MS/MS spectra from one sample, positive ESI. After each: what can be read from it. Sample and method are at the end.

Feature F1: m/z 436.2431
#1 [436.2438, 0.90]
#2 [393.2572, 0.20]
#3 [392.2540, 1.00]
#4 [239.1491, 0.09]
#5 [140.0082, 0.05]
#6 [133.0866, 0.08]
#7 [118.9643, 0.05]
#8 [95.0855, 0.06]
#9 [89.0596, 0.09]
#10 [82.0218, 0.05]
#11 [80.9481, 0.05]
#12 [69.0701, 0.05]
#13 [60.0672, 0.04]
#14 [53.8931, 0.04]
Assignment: Mass differences fit CO2 to 392.2540. By mass alone: 133.0866 C6H13O3+, 95.0855 C7H11+, 89.0596 C4H9O2+. No formula scored well. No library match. tR 6.8 min.

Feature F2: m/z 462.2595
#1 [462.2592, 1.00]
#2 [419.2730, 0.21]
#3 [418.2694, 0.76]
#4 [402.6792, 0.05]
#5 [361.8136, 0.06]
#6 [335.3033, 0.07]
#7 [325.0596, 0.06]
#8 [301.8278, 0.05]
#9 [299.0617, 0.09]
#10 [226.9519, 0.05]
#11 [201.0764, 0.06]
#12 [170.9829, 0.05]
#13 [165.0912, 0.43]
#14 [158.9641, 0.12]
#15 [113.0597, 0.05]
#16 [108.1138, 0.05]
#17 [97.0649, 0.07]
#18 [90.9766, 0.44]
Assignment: Mass differences fit CO2 to 418.2694. By mass alone: 113.0597 C6H9O2+, 97.0649 C6H9O+. No formula scored well. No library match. tR 7.0 min.

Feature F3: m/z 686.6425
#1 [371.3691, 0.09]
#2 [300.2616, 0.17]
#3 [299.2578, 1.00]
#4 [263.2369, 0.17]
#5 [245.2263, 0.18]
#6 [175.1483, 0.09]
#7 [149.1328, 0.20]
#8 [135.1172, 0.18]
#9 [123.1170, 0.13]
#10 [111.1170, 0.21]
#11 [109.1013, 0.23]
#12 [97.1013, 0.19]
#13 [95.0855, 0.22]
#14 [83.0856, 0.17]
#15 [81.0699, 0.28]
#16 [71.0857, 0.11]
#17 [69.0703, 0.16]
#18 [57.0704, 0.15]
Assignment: Ion C45H84NO3+, likely [M+NH4]+ of C45H80O3; structure open. (p = 0.73). tR 7.6 min.

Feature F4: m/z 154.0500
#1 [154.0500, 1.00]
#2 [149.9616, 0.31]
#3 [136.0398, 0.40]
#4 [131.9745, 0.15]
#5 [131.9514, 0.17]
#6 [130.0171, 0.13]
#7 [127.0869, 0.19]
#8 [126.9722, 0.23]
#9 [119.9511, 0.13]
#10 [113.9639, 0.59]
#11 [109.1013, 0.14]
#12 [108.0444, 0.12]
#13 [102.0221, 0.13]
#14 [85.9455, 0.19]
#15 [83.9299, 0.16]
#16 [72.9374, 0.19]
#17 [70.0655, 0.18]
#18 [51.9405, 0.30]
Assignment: Mass differences fit H2O to 136.0398, CH2O2 to 108.0444. Ion C7H8NO3+, likely [M+H]+ of C7H7NO3; structure open. tR 9.1 min.

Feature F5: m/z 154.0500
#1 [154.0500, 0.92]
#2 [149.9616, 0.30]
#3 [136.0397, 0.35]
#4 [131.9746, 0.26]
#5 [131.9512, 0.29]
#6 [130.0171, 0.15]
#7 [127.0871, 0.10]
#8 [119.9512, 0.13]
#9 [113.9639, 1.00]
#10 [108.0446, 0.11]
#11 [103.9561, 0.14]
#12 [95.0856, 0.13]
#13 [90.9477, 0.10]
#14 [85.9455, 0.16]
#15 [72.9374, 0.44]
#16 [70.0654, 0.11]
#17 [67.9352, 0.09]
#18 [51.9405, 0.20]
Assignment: Mass differences fit H2O to 136.0397, CH2O2 to 108.0446. Tentative composition C7H8NO3+. The call may need more than this one scan. Some main peaks are unassigned, so the spectrum may be mixed. tR 10.0 min.
